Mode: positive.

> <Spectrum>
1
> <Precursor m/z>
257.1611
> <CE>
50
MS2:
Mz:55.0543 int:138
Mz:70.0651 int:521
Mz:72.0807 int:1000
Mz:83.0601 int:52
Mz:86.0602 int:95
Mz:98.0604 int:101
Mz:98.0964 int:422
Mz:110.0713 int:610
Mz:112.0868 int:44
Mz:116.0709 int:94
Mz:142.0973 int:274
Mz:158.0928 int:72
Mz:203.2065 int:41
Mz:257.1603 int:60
Low-mass fragments fit 158.0928 C6H12N3O2+, 142.0973 C6H12N3O+, 116.0709 C5H10NO2+, 110.0713 C5H8N3+, 98.0964 C6H12N+, 98.0604 C5H8NO+, 86.0602 C4H8NO+, 83.0601 C4H7N2+, 72.0807 C4H10N+, 70.0651 C4H8N+, 55.0543 C4H7+. Often a marker: 110.0713 (histidine immonium), 70.0651 (proline immonium); isomers are possible. Ranked ion formulas (unconfirmed): C11H21N4O3+ (91% of fragment height). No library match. The spectrum may be mixed. Retention time: 12.3 min.

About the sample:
MS platform: Thermo Orbitrap Exploris 240
This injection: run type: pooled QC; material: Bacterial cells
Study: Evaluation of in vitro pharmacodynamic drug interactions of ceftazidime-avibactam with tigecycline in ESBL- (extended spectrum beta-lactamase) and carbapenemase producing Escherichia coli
